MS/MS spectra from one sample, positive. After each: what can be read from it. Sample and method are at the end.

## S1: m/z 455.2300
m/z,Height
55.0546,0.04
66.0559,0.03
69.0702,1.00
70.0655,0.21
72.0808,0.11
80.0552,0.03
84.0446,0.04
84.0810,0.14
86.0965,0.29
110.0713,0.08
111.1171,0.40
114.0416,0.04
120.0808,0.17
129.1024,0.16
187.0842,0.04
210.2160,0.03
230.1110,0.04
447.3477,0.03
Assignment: By mass alone: 129.1024 C6H13N2O+, 120.0808 C8H10N+, 111.1171 C8H15+, 110.0713 C5H8N3+, 86.0965 C5H12N+, 84.0810 C5H10N+, 72.0808 C4H10N+, 70.0655 C4H8N+, 69.0702 C5H9+. Often a marker: 120.0808 (phenylalanine immonium), 86.0965 (leucine or isoleucine immonium), 70.0655 (proline immonium); isomers are possible. tR 240 s.

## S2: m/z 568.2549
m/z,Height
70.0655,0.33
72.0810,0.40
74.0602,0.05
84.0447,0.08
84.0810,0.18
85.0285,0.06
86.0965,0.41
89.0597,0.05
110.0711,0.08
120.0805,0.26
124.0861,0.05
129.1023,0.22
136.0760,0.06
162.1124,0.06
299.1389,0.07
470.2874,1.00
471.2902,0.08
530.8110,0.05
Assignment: Tentatively CC(CCC(=O)NCC(=O)O)C1CCC2C3C(O)CC4CC(OS(=O)(=O)O)CCC4(C)C3CC(O)C12C or a related isomer (C26H43NO9S, [M+Na]+). Class: Steroids and steroid derivatives. Another ion of the same compound would help confirm this. Confidence 0.51. tR 244 s.
Assigned peaks: 70.0655 C4H8N+; 72.0810 C4H10N+; 74.0602 C3H8NO+; 84.0447 C4H6NO+; 84.0810 C5H10N+; 85.0285 C4H5O2+; 86.0965 C5H12N+; 89.0597 C4H9O2+; 120.0805 C8H10N+; 136.0760 C8H10NO+; 162.1124 C7H16NO3+; 470.2874 C26H41NNaO5+ loss of H2O4S

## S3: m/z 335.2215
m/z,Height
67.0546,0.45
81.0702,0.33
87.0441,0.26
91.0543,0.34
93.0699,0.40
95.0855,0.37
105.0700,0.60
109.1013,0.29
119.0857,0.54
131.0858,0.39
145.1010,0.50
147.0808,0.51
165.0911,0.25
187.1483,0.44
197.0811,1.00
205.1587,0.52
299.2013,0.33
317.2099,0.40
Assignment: Mass differences fit 2 H2O to 299.2013. By mass alone: 145.1010 C11H13+, 131.0858 C10H11+, 119.0857 C9H11+, 109.1013 C8H13+, 105.0700 C8H9+, 95.0855 C7H11+, 93.0699 C7H9+, 91.0543 C7H7+, 87.0441 C4H7O2+, 81.0702 C6H9+, 67.0546 C5H7+. Often a marker: 91.0543 (benzyl or tropylium); isomers are possible. tR 244 s.

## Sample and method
Organism: Homo sapiens
Acquired on: Q Exactive
Preparation in this study: Stool (about 30 mg) extracted; C18 reversed-phase LC-MS/MS, positive mode, Q Exactive; 5 µL injection.
Study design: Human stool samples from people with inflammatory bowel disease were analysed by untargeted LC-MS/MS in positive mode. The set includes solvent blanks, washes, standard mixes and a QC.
This injection: material: feces; clinical group: inflammatory bowel disease; method: C18 reversed-phase, positive mode, Q Exactive
Study: SEED - Hyperbaric
